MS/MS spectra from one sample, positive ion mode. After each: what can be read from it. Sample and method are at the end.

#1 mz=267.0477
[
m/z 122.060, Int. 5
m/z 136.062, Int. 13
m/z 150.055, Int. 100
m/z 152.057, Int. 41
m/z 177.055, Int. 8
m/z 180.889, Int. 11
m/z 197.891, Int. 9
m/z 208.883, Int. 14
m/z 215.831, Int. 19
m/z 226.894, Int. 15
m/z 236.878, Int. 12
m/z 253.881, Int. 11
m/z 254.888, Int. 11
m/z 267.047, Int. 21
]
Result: Composition C10H12NaO7+; not identified further. Another ion of the same compound would help confirm this. Much of the strong signal is not assigned to this ion. The spectrum may be mixed. RT = 274 s Collision energy 40.

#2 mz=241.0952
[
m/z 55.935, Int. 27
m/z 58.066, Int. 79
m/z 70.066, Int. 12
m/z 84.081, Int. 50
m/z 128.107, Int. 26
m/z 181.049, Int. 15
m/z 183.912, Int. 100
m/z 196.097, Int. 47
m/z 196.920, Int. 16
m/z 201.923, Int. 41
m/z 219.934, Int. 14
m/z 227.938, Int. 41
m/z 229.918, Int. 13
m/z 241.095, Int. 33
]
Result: Small ions: 84.081 C5H10N+, 70.066 C4H8N+, 58.066 C3H8N+. No formula scored well. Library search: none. The spectrum may be mixed. RT = 275 s Collision energy 40.

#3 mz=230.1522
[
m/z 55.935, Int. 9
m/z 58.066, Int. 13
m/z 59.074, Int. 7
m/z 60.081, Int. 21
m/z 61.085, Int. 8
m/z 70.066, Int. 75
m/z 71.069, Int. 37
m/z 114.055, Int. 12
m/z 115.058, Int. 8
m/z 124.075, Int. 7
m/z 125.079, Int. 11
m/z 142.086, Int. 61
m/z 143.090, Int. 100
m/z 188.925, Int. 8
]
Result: Small ions: 114.055 C5H8NO2+, 70.066 C4H8N+, 60.081 C3H10N+, 58.066 C3H8N+. No formula scored well. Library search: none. The spectrum may be mixed. RT = 273 s Collision energy 40.

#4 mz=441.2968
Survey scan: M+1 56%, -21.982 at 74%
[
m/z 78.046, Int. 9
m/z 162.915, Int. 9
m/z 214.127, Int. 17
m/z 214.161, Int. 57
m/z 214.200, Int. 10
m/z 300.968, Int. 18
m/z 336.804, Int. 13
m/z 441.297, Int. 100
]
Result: Tentative composition C26H42NaO4+. Another ion of the same compound would help confirm this. RT = 274 s Collision energy 40.

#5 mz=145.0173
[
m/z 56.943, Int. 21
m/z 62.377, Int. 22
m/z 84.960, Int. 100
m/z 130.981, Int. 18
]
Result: Reads as inorganic or metal-containing ion. The spectrum may be mixed. RT = 274 s Collision energy 40.

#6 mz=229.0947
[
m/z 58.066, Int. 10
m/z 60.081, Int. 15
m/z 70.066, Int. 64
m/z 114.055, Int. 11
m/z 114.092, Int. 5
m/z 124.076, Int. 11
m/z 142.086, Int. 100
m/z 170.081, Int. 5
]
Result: C11H14N2NaO2+; most likely C11H14N2O2 as [M+Na]+. No structure assigned. Another ion of the same compound would help confirm this. The spectrum may be mixed. RT = 273 s Collision energy 40.
Peaks:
58.066 = C3H8N+
60.081 = C3H10N+
70.066 = C4H8N+
114.055 = C5H8NO2+
114.092 = C6H12NO+
124.076 = C7H10NO+
142.086 = C7H12NO2+

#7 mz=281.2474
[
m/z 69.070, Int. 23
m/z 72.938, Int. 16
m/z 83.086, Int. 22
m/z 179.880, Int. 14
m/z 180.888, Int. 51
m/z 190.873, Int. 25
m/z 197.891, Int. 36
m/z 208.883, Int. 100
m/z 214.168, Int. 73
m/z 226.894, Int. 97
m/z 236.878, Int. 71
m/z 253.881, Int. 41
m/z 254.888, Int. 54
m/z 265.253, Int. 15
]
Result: Small ions: 83.086 C6H11+, 69.070 C5H9+. No formula scored well. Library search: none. The spectrum may be mixed. RT = 274 s Collision energy 40.

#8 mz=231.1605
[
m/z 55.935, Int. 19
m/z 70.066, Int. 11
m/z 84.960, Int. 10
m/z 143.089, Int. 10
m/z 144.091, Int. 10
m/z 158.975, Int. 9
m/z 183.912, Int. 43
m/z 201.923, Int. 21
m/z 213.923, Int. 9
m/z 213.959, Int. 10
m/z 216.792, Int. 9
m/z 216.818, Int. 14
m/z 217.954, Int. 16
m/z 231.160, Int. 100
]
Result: Small ions: 70.066 C4H8N+. No formula scored well. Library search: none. The spectrum may be mixed. RT = 274 s Collision energy 40.

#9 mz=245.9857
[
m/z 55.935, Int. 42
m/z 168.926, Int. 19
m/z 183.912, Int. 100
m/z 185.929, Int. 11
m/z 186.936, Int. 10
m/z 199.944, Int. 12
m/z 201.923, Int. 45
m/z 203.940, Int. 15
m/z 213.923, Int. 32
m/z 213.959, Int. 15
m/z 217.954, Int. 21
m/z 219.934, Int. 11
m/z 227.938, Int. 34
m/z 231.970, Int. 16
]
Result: Reads as inorganic or metal-containing ion. The spectrum may be mixed. RT = 274 s Collision energy 40.

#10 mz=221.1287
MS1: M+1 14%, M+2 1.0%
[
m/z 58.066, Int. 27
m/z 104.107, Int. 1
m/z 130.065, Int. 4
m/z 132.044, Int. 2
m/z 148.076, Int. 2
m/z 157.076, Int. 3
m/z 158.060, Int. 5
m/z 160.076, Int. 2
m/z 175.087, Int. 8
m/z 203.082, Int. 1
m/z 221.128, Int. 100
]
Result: C12H17N2O2+; most likely C12H16N2O2 as [M+H]+. No structure assigned. RT = 274 s Collision energy 40.
Structure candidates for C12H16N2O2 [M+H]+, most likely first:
O=c1cccc2n1CC1CC2CN(CO)C1: 0.46
C[N+]1([O-])CC2CC(C1)c1cccc(=O)n1C2: 0.03
none of these: 0.51
Peaks:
58.066 = C3H8N+
130.065 = C9H8N+
132.044 = C8H6NO+
148.076 = C9H10NO+
157.076 = C10H9N2+
158.060 = C10H8NO+
160.076 = C10H10NO+
175.087 = C10H11N2O+
221.128 = C12H17N2O2+ precursor

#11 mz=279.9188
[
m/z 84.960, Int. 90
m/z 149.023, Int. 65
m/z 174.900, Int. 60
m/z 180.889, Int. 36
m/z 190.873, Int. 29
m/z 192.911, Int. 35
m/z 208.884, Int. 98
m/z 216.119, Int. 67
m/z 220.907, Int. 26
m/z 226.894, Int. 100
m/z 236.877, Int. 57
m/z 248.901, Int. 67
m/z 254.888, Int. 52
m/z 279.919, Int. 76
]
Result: No formula scored well. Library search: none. The spectrum may be mixed. RT = 274 s Collision energy 40.

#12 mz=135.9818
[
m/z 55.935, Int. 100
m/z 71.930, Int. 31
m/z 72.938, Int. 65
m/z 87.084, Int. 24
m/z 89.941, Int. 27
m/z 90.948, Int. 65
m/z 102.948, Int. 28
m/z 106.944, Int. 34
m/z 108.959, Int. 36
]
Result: Reads as inorganic or metal-containing ion. The spectrum may be mixed. RT = 274 s Collision energy 40.

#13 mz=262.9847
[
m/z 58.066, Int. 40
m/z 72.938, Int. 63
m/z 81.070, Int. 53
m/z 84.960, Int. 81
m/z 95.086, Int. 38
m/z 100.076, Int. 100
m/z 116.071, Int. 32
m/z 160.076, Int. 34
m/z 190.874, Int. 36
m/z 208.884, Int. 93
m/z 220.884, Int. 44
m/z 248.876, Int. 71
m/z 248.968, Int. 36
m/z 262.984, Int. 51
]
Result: Small ions: 58.066 C3H8N+. No formula scored well. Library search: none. The spectrum may be mixed. RT = 274 s Collision energy 40.

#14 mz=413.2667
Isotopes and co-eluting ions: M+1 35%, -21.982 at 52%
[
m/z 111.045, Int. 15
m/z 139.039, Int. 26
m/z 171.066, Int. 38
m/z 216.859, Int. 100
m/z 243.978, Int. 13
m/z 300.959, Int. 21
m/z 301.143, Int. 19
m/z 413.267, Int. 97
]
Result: Tentative composition C24H38NaO4+. RT = 273 s Collision energy 40.

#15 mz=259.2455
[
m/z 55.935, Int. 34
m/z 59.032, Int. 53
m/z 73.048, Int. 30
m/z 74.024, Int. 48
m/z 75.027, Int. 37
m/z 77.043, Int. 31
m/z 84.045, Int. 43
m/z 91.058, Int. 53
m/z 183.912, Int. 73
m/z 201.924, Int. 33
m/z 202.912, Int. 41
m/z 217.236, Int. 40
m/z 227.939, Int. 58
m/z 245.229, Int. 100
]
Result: Mass differences fit C2H2O to 217.236. No formula scored well. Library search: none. The spectrum may be mixed. RT = 274 s Collision energy 40.

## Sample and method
Sample origin: Triticum aestivum
Mass spectrometer: Thermo Q Exactive HF-X Orbitrap
Method: positive polarity, C18
Extract: 80% methanol
Strain: Zhengmai 7698
Material: grain
This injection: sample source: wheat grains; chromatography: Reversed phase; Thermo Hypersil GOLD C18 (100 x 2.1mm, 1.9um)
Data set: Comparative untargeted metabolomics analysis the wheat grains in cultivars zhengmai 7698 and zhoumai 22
